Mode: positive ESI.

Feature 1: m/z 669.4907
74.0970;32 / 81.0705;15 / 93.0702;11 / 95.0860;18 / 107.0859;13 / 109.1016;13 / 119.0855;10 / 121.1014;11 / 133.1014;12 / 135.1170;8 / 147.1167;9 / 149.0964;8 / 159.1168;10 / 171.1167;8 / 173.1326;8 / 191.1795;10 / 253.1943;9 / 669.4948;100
Small ions: 173.1326 C13H17+, 171.1167 C13H15+, 149.0964 C10H13O+, 119.0855 C9H11+, 109.1016 C8H13+, 107.0859 C8H11+, 95.0860 C7H11+, 93.0702 C7H9+. Elutes at 8.9 min.

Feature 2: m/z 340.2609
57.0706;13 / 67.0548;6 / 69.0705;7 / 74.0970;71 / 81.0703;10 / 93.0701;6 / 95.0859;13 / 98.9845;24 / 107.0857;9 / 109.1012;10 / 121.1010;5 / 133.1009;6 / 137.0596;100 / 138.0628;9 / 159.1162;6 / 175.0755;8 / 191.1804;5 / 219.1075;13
Small ions: 109.1012 C8H13+, 107.0857 C8H11+, 95.0859 C7H11+, 93.0701 C7H9+, 81.0703 C6H9+. Elutes at 8.9 min.

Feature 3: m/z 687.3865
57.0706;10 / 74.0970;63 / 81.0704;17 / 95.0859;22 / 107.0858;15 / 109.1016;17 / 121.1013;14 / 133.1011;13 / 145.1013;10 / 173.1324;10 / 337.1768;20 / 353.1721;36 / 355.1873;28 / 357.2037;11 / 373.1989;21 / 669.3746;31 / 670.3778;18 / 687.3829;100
Small ions: 173.1324 C13H17+, 109.1016 C8H13+, 107.0858 C8H11+, 95.0859 C7H11+, 81.0704 C6H9+. Elutes at 8.9 min.

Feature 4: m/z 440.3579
57.0706;38 <C4H9+> / 69.0706;33 <C5H9+> / 71.0862;29 <C5H11+> / 74.0970;26 / 81.0705;22 <C6H9+> / 83.0861;19 <C6H11+> / 85.1017;25 <C6H13+> / 89.0602;100 <C4H9O2+> / 93.0704;13 <C7H9+> / 95.0860;25 <C7H11+> / 107.0859;22 <C8H11+> / 109.1016;23 <C8H13+> / 119.0856;17 <C9H11+> / 121.1014;18 / 133.0861;30 / 133.1010;14 / 135.1168;17 / 147.1168;13
Ion formula C22H50NO7+; adduct and structure open. Likely class: Organooxygen compounds. A better scan would help confirm this. Elutes at 8.9 min.

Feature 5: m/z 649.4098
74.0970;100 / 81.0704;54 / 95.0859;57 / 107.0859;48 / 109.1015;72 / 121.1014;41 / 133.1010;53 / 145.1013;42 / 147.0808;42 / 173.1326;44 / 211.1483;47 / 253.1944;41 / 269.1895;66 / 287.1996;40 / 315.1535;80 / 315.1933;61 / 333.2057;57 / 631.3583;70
Small ions: 173.1326 C13H17+, 109.1015 C8H13+, 107.0859 C8H11+, 95.0859 C7H11+, 81.0704 C6H9+, 74.0970 C4H12N+. Elutes at 9.0 min.

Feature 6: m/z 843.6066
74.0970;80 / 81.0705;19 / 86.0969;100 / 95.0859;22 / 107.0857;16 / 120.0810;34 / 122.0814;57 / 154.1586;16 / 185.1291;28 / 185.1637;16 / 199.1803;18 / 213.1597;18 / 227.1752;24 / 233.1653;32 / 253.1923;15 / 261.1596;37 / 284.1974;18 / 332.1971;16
Small ions: 122.0814 C4H12NO3+, 120.0810 C8H10N+, 107.0857 C8H11+, 95.0859 C7H11+, 86.0969 C5H12N+. Often a marker: 120.0810 (phenylalanine immonium), 86.0969 (leucine or isoleucine immonium); isomers are possible. Elutes at 9.0 min.

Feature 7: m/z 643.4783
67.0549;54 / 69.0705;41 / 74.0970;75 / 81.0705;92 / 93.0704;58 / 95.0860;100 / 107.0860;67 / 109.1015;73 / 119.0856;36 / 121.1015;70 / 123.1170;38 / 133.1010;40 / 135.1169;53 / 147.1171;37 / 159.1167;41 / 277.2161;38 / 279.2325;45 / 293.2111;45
Small ions: 119.0856 C9H11+, 109.1015 C8H13+, 107.0860 C8H11+, 95.0860 C7H11+, 93.0704 C7H9+. Elutes at 9.1 min.

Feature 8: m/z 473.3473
55.0550;27 <C4H7+> / 57.0706;100 <C4H9+> / 67.0549;41 <C5H7+> / 69.0705;61 <C5H9+> / 71.0862;96 <C5H11+> / 74.0970;28 / 81.0704;82 <C6H9+> / 83.0861;64 <C6H11+> / 89.0602;76 / 93.0704;33 <C7H9+> / 95.0860;82 <C7H11+> / 97.1016;46 <C7H13+> / 109.1015;48 <C8H13+> / 121.0651;35 <C8H9O+> / 121.1014;46 / 123.1171;27 / 133.0861;34 / 135.1169;36
Tentative composition C26H49O7+. Elutes at 9.1 min.

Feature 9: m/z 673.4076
57.0706;12 <C4H9+> / 74.0970;87 / 81.0705;18 <C6H9+> / 89.0601;10 / 93.0704;10 <C7H9+> / 95.0859;22 <C7H11+> / 107.0859;14 <C8H11+> / 109.1015;17 <C8H13+> / 119.0857;9 <C9H11+> / 121.1015;12 / 123.1170;9 / 133.1013;11 / 135.1168;12 / 191.1796;12 <C14H23+> / 343.2242;19 <C20H32NaO3+> / 353.1703;10 / 359.2183;11 / 673.4055;100 <C40H58NaO7+ (precursor)>
Tentative composition C40H58NaO7+. This ion alone may not settle the call. Elutes at 9.1 min.

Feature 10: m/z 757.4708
57.0706;6 <C4H9+> / 67.0549;5 <C5H7+> / 74.0970;42 <C4H12N+> / 81.0704;7 <C6H9+> / 93.0704;5 <C7H9+> / 95.0860;10 <C7H11+> / 107.0859;6 <C8H11+> / 109.1015;7 <C8H13+> / 119.0862;4 <C9H11+> / 121.1013;7 / 122.0813;5 <C4H12NO3+> / 123.1172;4 / 133.1011;5 / 135.1170;5 / 299.0616;6 / 685.3782;10 <C30H57N2O15+ (loss of C5H12)> / 686.3805;5 / 757.4710;100 <C35H69N2O15+ (precursor)>
Tentative composition C35H69N2O15+. This ion alone may not settle the call. Elutes at 9.1 min.

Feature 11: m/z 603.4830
57.0706;53 <C4H9+> / 67.0549;28 <C5H7+> / 71.0862;56 <C5H11+> / 74.0971;100 / 81.0705;50 <C6H9+> / 89.0602;94 / 93.0704;27 <C7H9+> / 95.0860;56 <C7H11+> / 107.0858;36 <C8H11+> / 109.1015;42 <C8H13+> / 119.0858;27 <C9H11+> / 121.1014;36 / 133.0859;34 / 133.1011;27 / 135.1170;29 / 147.0807;25 <C10H11O+> / 147.1169;26 / 191.1795;28 <C14H23+>
Tentative composition C34H67O8+. Likely class: Fatty Acyls. A better scan would help confirm this. Elutes at 9.2 min.

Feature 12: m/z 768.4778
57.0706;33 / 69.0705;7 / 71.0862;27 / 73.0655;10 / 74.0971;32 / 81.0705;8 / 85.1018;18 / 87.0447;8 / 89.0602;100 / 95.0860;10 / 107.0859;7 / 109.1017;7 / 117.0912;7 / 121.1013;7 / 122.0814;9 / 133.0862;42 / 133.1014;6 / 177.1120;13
Small ions: 122.0814 C4H12NO3+, 117.0912 C6H13O2+, 109.1017 C8H13+, 107.0859 C8H11+, 95.0860 C7H11+, 89.0602 C4H9O2+, 85.1018 C6H13+. Often a marker: 89.0602 (polyethylene glycol unit); isomers are possible. Elutes at 9.2 min.

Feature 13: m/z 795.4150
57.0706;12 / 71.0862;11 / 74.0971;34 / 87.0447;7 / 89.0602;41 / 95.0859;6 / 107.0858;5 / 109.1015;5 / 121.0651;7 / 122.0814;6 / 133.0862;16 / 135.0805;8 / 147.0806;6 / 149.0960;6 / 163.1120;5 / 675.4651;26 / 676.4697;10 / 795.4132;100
Small ions: 163.1120 C11H15O+, 149.0960 C10H13O+, 135.0805 C9H11O+, 122.0814 C4H12NO3+, 121.0651 C8H9O+, 109.1015 C8H13+, 107.0858 C8H11+, 95.0859 C7H11+, 89.0602 C4H9O2+. Often a marker: 89.0602 (polyethylene glycol unit); isomers are possible. Elutes at 9.2 min.

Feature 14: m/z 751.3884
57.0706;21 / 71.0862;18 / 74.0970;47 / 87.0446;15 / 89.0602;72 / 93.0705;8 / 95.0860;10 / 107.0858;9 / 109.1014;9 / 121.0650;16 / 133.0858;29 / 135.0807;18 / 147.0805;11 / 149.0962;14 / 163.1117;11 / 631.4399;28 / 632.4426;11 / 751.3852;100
Small ions: 163.1117 C11H15O+, 149.0962 C10H13O+, 135.0807 C9H11O+, 121.0650 C8H9O+, 109.1014 C8H13+, 107.0858 C8H11+, 95.0860 C7H11+, 89.0602 C4H9O2+, 87.0446 C4H7O2+. Often a marker: 89.0602 (polyethylene glycol unit); isomers are possible. Elutes at 9.2 min.

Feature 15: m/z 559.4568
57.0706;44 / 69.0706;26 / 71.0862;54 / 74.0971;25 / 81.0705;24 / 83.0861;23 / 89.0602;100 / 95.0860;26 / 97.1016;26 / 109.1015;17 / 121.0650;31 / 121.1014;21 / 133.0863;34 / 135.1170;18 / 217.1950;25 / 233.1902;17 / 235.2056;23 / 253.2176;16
Small ions: 121.0650 C8H9O+, 109.1015 C8H13+, 97.1016 C7H13+, 95.0860 C7H11+, 89.0602 C4H9O2+. Often a marker: 89.0602 (polyethylene glycol unit); isomers are possible. Elutes at 9.2 min.

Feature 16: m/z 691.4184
74.0971;49 / 81.0705;14 <C6H9+> / 89.0603;13 / 93.0703;10 <C7H9+> / 95.0860;16 <C7H11+> / 107.0859;12 <C8H11+> / 109.1016;14 <C8H13+> / 121.1013;11 / 133.1015;10 / 135.1170;9 / 136.0620;34 / 343.2239;11 <C20H32NaO3+> / 357.2040;28 <C20H30NaO4+> / 359.2190;15 <C20H32NaO4+> / 373.1986;23 <C20H30NaO5+> / 375.2148;22 <C20H32NaO5+> / 673.4078;9 <C40H58NaO7+ (loss of H2O)> / 691.4169;100 <C40H60NaO8+ (precursor)>
Tentative composition C40H60NaO8+. This spectrum alone may not be enough to confirm it. Elutes at 9.2 min.

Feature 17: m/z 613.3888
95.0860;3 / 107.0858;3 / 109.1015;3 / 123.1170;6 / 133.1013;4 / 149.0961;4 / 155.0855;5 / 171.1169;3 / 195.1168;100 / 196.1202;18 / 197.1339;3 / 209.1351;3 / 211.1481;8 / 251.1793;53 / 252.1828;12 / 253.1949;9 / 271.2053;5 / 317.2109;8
Small ions: 155.0855 C12H11+. Elutes at 9.3 min.

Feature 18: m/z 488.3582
57.0706;27 <C4H9+> / 71.0861;32 <C5H11+> / 74.0971;8 / 81.0704;7 <C6H9+> / 89.0602;100 / 93.0702;11 <C7H9+> / 95.0860;6 <C7H11+> / 121.0650;64 <C8H9O+> / 133.0860;43 / 135.0805;17 <C9H11O+> / 147.0805;12 <C10H11O+> / 149.0963;11 <C10H13O+> / 163.1120;8 <C11H15O+> / 165.0911;27 <C10H13O2+> / 177.1122;8 / 209.1170;9 <C12H17O3+> / 277.2160;10 / 359.2067;6 <C18H31O7+>
Tentatively CC(C)(C)CC(C)(C)c1ccc(OCCOCCOCCOCCOCCOCCO)cc1 or a related isomer (C26H46O7, [M+NH4]+). Elutes at 9.4 min.
Structure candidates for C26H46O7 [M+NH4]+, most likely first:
  CC(C)(C)CC(C)(C)c1ccc(OCCOCCOCCOCCOCCOCCO)cc1 0.18
  CCCCCCCCc1ccc(OCCOCCOCCOCCOCCOCCO)cc1 0.06
  none of these 0.76

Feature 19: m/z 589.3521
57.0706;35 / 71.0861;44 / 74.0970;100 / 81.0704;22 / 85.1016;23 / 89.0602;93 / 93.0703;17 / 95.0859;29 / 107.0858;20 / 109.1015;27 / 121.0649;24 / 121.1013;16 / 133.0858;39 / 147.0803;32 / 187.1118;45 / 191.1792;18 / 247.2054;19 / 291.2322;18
Small ions: 147.0803 C10H11O+, 121.0649 C8H9O+, 109.1015 C8H13+, 107.0858 C8H11+, 95.0859 C7H11+, 93.0703 C7H9+, 89.0602 C4H9O2+, 85.1016 C6H13+, 81.0704 C6H9+. Often a marker: 89.0602 (polyethylene glycol unit); isomers are possible. Elutes at 9.4 min.

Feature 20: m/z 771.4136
57.0705;15 <C4H9+> / 74.0970;100 / 81.0705;21 <C6H9+> / 93.0704;14 <C7H9+> / 95.0859;26 <C7H11+> / 107.0858;18 <C8H11+> / 109.1015;22 <C8H13+> / 119.0857;12 <C9H11+> / 121.1013;17 / 122.0813;28 / 123.1172;13 / 133.1014;19 / 145.1014;12 / 147.1169;15 / 159.1166;13 / 287.0732;13 <C10H16NaO8+> / 567.3505;20 <C29H52NaO9+> / 771.4159;54 <C37H64NaO15+ (precursor)>
C37H64NaO15+; most likely C37H64O15 as [M+Na]+. No structure assigned. This ion alone may not settle the call. Elutes at 9.4 min.

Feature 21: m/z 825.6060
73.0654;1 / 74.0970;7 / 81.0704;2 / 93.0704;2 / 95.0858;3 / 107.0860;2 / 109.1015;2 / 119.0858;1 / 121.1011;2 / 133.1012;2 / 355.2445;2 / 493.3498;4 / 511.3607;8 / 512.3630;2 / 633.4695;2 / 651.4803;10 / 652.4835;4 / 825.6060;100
Small ions: 119.0858 C9H11+, 109.1015 C8H13+, 107.0860 C8H11+, 95.0858 C7H11+, 93.0704 C7H9+, 81.0704 C6H9+. Elutes at 9.5 min.

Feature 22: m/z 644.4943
57.0706;18 <C4H9+> / 69.0705;8 <C5H9+> / 71.0862;8 <C5H11+> / 74.0970;100 / 81.0705;10 <C6H9+> / 87.0446;8 <C4H7O2+> / 89.0602;79 <C4H9O2+> / 95.0860;12 <C7H11+> / 107.0858;10 <C8H11+> / 109.1015;11 <C8H13+> / 119.0857;7 <C9H11+> / 121.1015;9 / 133.0857;40 / 173.1327;7 <C13H17+> / 177.1122;8 <C8H17O4+> / 191.1794;9 <C14H23+> / 609.1752;15 / 627.1862;11
Tentative composition C32H70NO11+. Elutes at 9.5 min.

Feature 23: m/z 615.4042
59.0499;50 <C3H7O+> / 69.0705;30 <C5H9+> / 74.0971;33 / 81.0705;43 <C6H9+> / 89.0603;35 / 95.0860;54 <C7H11+> / 107.0858;40 <C8H11+> / 109.1015;48 <C8H13+> / 121.1014;39 / 123.1170;30 / 133.1012;44 / 145.1012;30 / 147.1168;30 / 171.1169;100 <C13H15+> / 173.1324;49 <C13H17+> / 191.1796;30 <C14H23+> / 211.1480;36 <C16H19+> / 253.1951;43 <C19H25+>
Tentative composition C40H55O5+. Elutes at 9.5 min.

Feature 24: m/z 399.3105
57.0706;43 <C4H9+> / 67.0550;24 <C5H7+> / 69.0706;38 <C5H9+> / 71.0862;33 <C5H11+> / 74.0969;33 / 81.0705;59 <C6H9+> / 83.0862;37 <C6H11+> / 89.0603;38 / 95.0860;55 <C7H11+> / 107.0857;26 <C8H11+> / 109.1015;34 <C8H13+> / 121.0650;37 <C8H9O+> / 121.1016;27 / 145.0647;31 <C10H9O+> / 185.0962;67 <C13H13O+> / 187.1119;100 <C13H15O+> / 283.2054;26 <C20H27O+> / 399.3121;30 <C23H43O5+ (precursor)>
C23H43O5+; most likely C23H42O5 as [M+H]+. No structure assigned. Likely class: Glycerolipids. A better scan would help confirm this. Elutes at 9.5 min.

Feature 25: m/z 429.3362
55.0549;24 <C4H7+> / 57.0706;37 <C4H9+> / 67.0549;42 <C5H7+> / 69.0705;100 <C5H9+> / 74.0970;41 / 81.0705;64 <C6H9+> / 83.0862;44 <C6H11+> / 93.0704;46 <C7H9+> / 95.0860;74 <C7H11+> / 97.1015;21 <C7H13+ from *C=CC(C)C(C)C> / 105.0701;22 <C8H9+> / 107.0856;30 <C8H11+> / 109.1015;42 <C8H13+> / 121.1017;34 / 131.0852;21 <C10H11+> / 133.1011;32 / 135.1167;31 / 147.1165;25
Likely Ergosterol peroxide, CC(C)C(C)C=CC(C)C1CCC2C1(C)CCC1C23C=CC2(CC(O)CCC12C)OO3 (C28H44O3, [M+H]+). A better scan would help confirm this. Elutes at 9.5 min.
Structure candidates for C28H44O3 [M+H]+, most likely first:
  Ergosterol peroxide, CC(C)C(C)C=CC(C)C1CCC2C1(C)CCC1C23C=CC2(CC(O)CCC12C)OO3 0.72
  CC(C)C(C)C=CC(C)C1CCC2C(=CC3OOCC4=C3CC(O)CC4)CCCC21C 0.03
  C=C1CCC(O)CC12OOC2C=C1CCCC2(C)C1CCC2C(C)C=CC(C)C(C)C 0.03
  none of these 0.22

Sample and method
Source given for the study: environmental samples
Acquired on: Q Exactive HF
Preparation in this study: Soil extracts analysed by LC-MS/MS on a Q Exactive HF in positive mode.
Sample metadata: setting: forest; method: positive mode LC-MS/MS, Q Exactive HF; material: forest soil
Project: Tuebingen Forest Soil Meta-Metabolome
